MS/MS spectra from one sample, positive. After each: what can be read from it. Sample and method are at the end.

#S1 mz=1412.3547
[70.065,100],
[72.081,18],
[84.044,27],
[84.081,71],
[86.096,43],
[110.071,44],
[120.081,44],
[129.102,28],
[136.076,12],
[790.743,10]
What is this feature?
Small ions: 110.071 C5H8N3+, 86.096 C5H12N+, 84.081 C5H10N+, 84.044 C4H6NO+, 72.081 C4H10N+, 70.065 C4H8N+. Commonly read as 110.071 (histidine immonium), 86.096 (leucine or isoleucine immonium), 84.081 (lysine or pipecolate immonium), though other structures fit. Eluted at 347 s.

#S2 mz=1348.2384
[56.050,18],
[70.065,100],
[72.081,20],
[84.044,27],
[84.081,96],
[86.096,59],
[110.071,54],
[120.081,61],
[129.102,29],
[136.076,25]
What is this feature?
Small ions: 110.071 C5H8N3+, 86.096 C5H12N+, 84.081 C5H10N+, 84.044 C4H6NO+, 72.081 C4H10N+, 70.065 C4H8N+, 56.050 C3H6N+. Commonly read as 110.071 (histidine immonium), 86.096 (leucine or isoleucine immonium), 84.081 (lysine or pipecolate immonium), though other structures fit. Eluted at 354 s.

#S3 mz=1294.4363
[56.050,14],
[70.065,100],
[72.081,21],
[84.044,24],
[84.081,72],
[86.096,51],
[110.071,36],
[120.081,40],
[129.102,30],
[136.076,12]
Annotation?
Small ions: 110.071 C5H8N3+, 86.096 C5H12N+, 84.081 C5H10N+, 84.044 C4H6NO+, 72.081 C4H10N+, 70.065 C4H8N+, 56.050 C3H6N+. Commonly read as 110.071 (histidine immonium), 86.096 (leucine or isoleucine immonium), 84.081 (lysine or pipecolate immonium), though other structures fit. Eluted at 360 s.

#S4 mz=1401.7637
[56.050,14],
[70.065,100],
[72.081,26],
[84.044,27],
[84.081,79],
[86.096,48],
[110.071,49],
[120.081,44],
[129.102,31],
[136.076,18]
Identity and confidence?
Small ions: 110.071 C5H8N3+, 86.096 C5H12N+, 84.081 C5H10N+, 84.044 C4H6NO+, 72.081 C4H10N+, 70.065 C4H8N+, 56.050 C3H6N+. Commonly read as 110.071 (histidine immonium), 86.096 (leucine or isoleucine immonium), 84.081 (lysine or pipecolate immonium), though other structures fit. Eluted at 367 s.

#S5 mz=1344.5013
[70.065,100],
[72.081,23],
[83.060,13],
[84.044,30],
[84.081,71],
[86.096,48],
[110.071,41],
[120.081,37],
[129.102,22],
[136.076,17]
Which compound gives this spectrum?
Small ions: 110.071 C5H8N3+, 86.096 C5H12N+, 84.081 C5H10N+, 84.044 C4H6NO+, 83.060 C4H7N2+, 72.081 C4H10N+, 70.065 C4H8N+. Commonly read as 110.071 (histidine immonium), 86.096 (leucine or isoleucine immonium), 84.081 (lysine or pipecolate immonium), though other structures fit. Eluted at 372 s.

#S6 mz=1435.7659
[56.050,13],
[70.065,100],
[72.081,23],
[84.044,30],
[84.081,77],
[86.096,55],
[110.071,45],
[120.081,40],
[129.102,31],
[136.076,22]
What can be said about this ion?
Small ions: 110.071 C5H8N3+, 86.096 C5H12N+, 84.081 C5H10N+, 84.044 C4H6NO+, 72.081 C4H10N+, 70.065 C4H8N+, 56.050 C3H6N+. Commonly read as 110.071 (histidine immonium), 86.096 (leucine or isoleucine immonium), 84.081 (lysine or pipecolate immonium), though other structures fit. Eluted at 387 s.

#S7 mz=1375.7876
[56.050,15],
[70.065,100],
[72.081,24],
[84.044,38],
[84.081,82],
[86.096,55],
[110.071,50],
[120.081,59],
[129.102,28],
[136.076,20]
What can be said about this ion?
Small ions: 110.071 C5H8N3+, 86.096 C5H12N+, 84.081 C5H10N+, 84.044 C4H6NO+, 72.081 C4H10N+, 70.065 C4H8N+, 56.050 C3H6N+. Commonly read as 110.071 (histidine immonium), 86.096 (leucine or isoleucine immonium), 84.081 (lysine or pipecolate immonium), though other structures fit. Eluted at 393 s.

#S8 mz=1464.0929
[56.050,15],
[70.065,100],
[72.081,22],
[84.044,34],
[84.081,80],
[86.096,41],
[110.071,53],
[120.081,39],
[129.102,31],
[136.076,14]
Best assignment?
Small ions: 110.071 C5H8N3+, 86.096 C5H12N+, 84.081 C5H10N+, 84.044 C4H6NO+, 72.081 C4H10N+, 70.065 C4H8N+, 56.050 C3H6N+. Commonly read as 110.071 (histidine immonium), 86.096 (leucine or isoleucine immonium), 84.081 (lysine or pipecolate immonium), though other structures fit. Eluted at 393 s.

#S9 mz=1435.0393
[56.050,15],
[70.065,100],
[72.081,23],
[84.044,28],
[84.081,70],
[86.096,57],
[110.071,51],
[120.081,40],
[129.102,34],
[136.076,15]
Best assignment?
Small ions: 110.071 C5H8N3+, 86.096 C5H12N+, 84.081 C5H10N+, 84.044 C4H6NO+, 72.081 C4H10N+, 70.065 C4H8N+, 56.050 C3H6N+. Commonly read as 110.071 (histidine immonium), 86.096 (leucine or isoleucine immonium), 84.081 (lysine or pipecolate immonium), though other structures fit. Eluted at 397 s.

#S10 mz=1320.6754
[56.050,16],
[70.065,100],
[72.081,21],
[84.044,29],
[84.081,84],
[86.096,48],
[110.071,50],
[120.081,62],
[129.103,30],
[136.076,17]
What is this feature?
Small ions: 110.071 C5H8N3+, 86.096 C5H12N+, 84.081 C5H10N+, 84.044 C4H6NO+, 72.081 C4H10N+, 70.065 C4H8N+, 56.050 C3H6N+. Commonly read as 110.071 (histidine immonium), 86.096 (leucine or isoleucine immonium), 84.081 (lysine or pipecolate immonium), though other structures fit. Eluted at 404 s.

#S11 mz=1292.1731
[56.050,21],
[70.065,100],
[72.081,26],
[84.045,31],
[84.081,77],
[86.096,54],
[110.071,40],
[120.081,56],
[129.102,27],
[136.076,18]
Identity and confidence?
Small ions: 110.071 C5H8N3+, 86.096 C5H12N+, 84.081 C5H10N+, 84.045 C4H6NO+, 72.081 C4H10N+, 70.065 C4H8N+, 56.050 C3H6N+. Commonly read as 110.071 (histidine immonium), 86.096 (leucine or isoleucine immonium), 84.081 (lysine or pipecolate immonium), though other structures fit. Eluted at 408 s.

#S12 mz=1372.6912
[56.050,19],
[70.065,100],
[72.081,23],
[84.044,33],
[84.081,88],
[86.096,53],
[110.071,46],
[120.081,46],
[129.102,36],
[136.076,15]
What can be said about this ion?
Small ions: 110.071 C5H8N3+, 86.096 C5H12N+, 84.081 C5H10N+, 84.044 C4H6NO+, 72.081 C4H10N+, 70.065 C4H8N+, 56.050 C3H6N+. Commonly read as 110.071 (histidine immonium), 86.096 (leucine or isoleucine immonium), 84.081 (lysine or pipecolate immonium), though other structures fit. Eluted at 415 s.

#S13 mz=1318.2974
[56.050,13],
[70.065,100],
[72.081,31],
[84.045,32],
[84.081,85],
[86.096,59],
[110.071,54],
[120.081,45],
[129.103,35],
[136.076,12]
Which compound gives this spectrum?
Small ions: 110.071 C5H8N3+, 86.096 C5H12N+, 84.081 C5H10N+, 84.045 C4H6NO+, 72.081 C4H10N+, 70.065 C4H8N+. Commonly read as 110.071 (histidine immonium), 86.096 (leucine or isoleucine immonium), 84.081 (lysine or pipecolate immonium), though other structures fit. Eluted at 420 s.

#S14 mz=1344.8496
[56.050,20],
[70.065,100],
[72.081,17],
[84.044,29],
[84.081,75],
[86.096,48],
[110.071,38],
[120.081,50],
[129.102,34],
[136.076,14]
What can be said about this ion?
Small ions: 110.071 C5H8N3+, 86.096 C5H12N+, 84.081 C5H10N+, 84.044 C4H6NO+, 72.081 C4H10N+, 70.065 C4H8N+, 56.050 C3H6N+. Commonly read as 110.071 (histidine immonium), 86.096 (leucine or isoleucine immonium), 84.081 (lysine or pipecolate immonium), though other structures fit. Eluted at 421 s.

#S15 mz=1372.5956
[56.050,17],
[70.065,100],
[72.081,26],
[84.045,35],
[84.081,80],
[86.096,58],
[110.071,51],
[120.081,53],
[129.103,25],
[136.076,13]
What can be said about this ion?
Small ions: 110.071 C5H8N3+, 86.096 C5H12N+, 84.081 C5H10N+, 84.045 C4H6NO+, 72.081 C4H10N+, 70.065 C4H8N+, 56.050 C3H6N+. Commonly read as 110.071 (histidine immonium), 86.096 (leucine or isoleucine immonium), 84.081 (lysine or pipecolate immonium), though other structures fit. Eluted at 425 s.

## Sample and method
Source: Mus musculus
Instrument: Q Exactive
Material: blood serum
Extract: 70% methanol
Data set: BAAT knockout mouse metabolome
